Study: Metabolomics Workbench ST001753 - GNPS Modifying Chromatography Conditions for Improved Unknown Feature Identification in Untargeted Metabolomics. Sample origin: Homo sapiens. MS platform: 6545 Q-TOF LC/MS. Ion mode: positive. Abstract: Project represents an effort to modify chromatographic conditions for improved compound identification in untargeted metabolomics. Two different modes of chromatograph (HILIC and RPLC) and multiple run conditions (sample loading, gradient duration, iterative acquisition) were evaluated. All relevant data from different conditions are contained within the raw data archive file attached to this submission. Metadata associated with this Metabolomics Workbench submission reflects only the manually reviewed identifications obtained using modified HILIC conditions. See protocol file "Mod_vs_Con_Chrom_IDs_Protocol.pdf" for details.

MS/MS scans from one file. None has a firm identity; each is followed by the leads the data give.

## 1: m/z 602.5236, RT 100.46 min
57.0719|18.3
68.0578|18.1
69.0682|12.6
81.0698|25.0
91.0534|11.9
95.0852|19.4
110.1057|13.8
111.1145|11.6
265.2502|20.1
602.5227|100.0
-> By mass alone: 95.0852 C7H11+, 91.0534 C7H7+, 81.0698 C6H9+. Often a marker: 91.0534 (benzyl or tropylium); isomers are possible. Candidate ion formulas, none certain: C37H68N3O3+ (51% of fragment height).

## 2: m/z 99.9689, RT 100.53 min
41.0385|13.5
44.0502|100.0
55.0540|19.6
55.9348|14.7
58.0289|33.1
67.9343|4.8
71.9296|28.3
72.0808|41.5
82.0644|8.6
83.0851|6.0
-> Not annotated.

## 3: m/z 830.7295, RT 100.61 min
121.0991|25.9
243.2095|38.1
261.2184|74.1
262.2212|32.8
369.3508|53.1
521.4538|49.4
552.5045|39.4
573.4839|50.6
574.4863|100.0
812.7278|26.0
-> No annotation.

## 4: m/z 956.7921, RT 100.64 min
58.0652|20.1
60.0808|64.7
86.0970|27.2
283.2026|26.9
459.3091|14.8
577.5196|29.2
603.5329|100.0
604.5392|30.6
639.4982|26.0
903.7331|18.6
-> By mass alone: 86.0970 C5H12N+, 60.0808 C3H10N+, 58.0652 C3H8N+. Often a marker: 86.0970 (leucine or isoleucine immonium); isomers are possible.

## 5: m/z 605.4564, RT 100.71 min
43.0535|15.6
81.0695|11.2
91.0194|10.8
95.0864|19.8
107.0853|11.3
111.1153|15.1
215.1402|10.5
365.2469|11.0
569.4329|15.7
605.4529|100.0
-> Ion formula probably C40H61O4+. This scan alone may not settle the call.

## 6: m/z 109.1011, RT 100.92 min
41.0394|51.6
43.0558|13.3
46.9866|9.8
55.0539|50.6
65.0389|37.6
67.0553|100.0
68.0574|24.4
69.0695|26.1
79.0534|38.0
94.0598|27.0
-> Ion formula probably C8H13+. This spectrum alone may not be enough to confirm it. Estimated probability 0.84.
Peak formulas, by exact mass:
  41.0394: C3H5+
  55.0539: C4H7+
  65.0389: C5H5+
  69.0695: C5H9+
  79.0534: C6H7+

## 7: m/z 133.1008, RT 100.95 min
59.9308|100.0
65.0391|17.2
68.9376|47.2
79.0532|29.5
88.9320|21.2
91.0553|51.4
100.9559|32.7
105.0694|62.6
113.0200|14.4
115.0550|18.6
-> Ion formula probably C10H13+. May be an in-source fragment. Much of the strong signal is not assigned to this ion.

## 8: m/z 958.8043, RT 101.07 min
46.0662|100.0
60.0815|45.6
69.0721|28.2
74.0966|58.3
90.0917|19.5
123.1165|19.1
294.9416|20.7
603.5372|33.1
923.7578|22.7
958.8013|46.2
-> By mass alone: 123.1165 C9H15+, 90.0917 C4H12NO+, 74.0966 C4H12N+, 60.0815 C3H10N+.

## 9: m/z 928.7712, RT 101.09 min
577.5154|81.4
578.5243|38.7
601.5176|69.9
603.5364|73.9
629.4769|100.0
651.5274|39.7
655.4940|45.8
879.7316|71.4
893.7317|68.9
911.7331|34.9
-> Not annotated.

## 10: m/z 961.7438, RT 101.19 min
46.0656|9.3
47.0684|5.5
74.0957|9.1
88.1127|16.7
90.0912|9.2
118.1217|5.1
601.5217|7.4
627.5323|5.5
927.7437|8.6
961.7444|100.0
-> By mass alone: 118.1217 C6H16NO+, 90.0912 C4H12NO+, 88.1127 C5H14N+, 74.0957 C4H12N+, 46.0656 C2H8N+.

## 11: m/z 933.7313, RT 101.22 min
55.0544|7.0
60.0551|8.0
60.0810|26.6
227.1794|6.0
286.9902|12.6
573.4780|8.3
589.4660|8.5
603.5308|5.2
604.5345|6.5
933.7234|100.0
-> By mass alone: 60.0810 C3H10N+, 55.0544 C4H7+.

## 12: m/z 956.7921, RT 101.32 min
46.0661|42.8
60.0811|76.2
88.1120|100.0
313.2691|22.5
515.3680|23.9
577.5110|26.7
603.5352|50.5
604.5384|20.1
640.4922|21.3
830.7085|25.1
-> By mass alone: 88.1120 C5H14N+, 60.0811 C3H10N+.

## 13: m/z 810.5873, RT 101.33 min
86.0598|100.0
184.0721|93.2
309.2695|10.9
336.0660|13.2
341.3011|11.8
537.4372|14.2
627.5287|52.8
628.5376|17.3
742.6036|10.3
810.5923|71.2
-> By mass alone: 86.0598 C4H8NO+.

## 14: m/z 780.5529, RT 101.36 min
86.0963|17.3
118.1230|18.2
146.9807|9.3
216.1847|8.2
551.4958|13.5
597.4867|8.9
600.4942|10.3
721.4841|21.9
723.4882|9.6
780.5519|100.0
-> Ion formula probably C44H79NO8P+. This scan alone may not settle the call.

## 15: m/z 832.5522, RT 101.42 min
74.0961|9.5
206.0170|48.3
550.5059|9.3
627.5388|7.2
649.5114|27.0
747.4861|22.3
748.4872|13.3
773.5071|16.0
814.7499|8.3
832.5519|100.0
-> By mass alone: 74.0961 C4H12N+.

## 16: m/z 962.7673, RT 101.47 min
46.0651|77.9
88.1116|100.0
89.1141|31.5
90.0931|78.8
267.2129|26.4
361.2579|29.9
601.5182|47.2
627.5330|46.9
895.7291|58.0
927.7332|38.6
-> Losses from the precursor: H2O + NH3 to 927.7332. By mass alone: 88.1116 C5H14N+, 46.0651 C2H8N+.

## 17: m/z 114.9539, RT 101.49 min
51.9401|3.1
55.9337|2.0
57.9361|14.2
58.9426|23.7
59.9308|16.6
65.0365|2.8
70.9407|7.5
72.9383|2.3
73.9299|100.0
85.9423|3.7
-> Reads as inorganic or metal-containing ion. Estimated probability 0.80.

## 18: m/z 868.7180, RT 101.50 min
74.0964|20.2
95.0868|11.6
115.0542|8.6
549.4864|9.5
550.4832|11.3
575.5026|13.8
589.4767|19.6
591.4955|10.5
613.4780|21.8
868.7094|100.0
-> By mass alone: 115.0542 C9H7+, 74.0964 C4H12N+.

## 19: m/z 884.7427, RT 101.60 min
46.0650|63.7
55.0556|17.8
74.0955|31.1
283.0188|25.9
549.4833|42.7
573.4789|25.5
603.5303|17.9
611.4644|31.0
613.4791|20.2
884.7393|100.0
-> By mass alone: 74.0955 C4H12N+, 46.0650 C2H8N+.

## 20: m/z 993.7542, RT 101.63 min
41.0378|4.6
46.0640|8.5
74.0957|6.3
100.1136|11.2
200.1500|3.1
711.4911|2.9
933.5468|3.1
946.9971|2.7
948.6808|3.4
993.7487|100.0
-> By mass alone: 74.0957 C4H12N+, 41.0378 C3H5+.

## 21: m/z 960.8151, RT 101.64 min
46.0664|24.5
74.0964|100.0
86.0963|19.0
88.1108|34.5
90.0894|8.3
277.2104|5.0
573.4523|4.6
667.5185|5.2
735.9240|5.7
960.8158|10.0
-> By mass alone: 86.0963 C5H12N+, 74.0964 C4H12N+. Often a marker: 86.0963 (leucine or isoleucine immonium); isomers are possible.

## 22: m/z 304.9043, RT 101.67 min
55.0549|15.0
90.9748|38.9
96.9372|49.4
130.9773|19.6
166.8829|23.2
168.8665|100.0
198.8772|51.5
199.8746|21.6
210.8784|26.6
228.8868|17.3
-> Reads as inorganic or metal-containing ion. Estimated probability 0.80.

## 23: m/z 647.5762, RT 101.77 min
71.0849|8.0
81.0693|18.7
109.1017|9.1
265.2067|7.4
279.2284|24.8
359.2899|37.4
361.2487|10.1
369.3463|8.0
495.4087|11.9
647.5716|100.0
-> By mass alone: 109.1017 C8H13+, 81.0693 C6H9+, 71.0849 C5H11+.

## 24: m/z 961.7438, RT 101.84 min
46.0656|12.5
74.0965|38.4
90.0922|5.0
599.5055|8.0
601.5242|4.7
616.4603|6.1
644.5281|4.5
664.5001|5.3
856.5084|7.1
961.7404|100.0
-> By mass alone: 74.0965 C4H12N+, 46.0656 C2H8N+.

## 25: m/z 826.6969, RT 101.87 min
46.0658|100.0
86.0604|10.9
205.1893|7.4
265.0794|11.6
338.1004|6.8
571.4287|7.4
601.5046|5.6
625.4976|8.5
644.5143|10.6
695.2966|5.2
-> By mass alone: 86.0604 C4H8NO+, 46.0658 C2H8N+.

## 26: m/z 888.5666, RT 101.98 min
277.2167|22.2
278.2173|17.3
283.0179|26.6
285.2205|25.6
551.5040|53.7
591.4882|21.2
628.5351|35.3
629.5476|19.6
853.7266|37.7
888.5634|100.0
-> No annotation.

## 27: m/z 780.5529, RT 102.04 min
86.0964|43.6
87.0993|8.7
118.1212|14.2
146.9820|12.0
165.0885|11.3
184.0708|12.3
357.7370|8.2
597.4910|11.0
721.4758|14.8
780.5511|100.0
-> Tentatively the lipid PC 36:4;O (C44H80NO9P, [M+H-H2O]+).

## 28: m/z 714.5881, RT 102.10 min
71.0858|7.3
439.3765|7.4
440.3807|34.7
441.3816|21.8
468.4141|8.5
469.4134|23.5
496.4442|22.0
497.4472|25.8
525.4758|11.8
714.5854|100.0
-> By mass alone: 71.0858 C5H11+.

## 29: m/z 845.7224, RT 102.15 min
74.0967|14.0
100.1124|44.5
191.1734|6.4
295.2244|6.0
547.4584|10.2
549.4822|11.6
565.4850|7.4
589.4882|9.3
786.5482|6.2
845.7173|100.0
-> By mass alone: 100.1124 C6H14N+, 74.0967 C4H12N+.

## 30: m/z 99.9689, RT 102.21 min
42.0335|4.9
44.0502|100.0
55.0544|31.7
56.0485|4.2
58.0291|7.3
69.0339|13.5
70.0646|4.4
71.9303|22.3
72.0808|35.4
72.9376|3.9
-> Unassigned.

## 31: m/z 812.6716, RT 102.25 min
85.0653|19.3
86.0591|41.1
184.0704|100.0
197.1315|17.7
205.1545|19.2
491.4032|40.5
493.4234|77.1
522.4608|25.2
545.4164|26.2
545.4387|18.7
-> By mass alone: 86.0591 C4H8NO+, 85.0653 C5H9O+.

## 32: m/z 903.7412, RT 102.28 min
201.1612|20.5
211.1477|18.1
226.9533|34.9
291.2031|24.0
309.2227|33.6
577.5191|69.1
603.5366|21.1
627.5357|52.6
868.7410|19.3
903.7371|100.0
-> Ion formula probably C59H99O6+.

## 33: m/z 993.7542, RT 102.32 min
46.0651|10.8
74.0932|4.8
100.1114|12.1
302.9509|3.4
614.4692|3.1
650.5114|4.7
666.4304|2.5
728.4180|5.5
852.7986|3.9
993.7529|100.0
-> By mass alone: 100.1114 C6H14N+, 46.0651 C2H8N+.

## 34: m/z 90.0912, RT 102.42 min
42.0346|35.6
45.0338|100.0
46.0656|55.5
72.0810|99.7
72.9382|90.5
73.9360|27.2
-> Tentatively Dimethylethanolamine, CN(C)CCO (C4H11NO, [M+H]+). Likely class: Organonitrogen compounds. Estimated probability 0.70.
Chance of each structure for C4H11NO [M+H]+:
  Dimethylethanolamine, CN(C)CCO, p=0.70
  1-(dimethylamino)ethanol, CC(O)N(C)C, p=0.08
  none of these, p=0.22
Peak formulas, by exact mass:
  42.0346: C2H4N+
  45.0338: C2H5O+
  46.0656: C2H8N+
  72.0810: C4H10N+
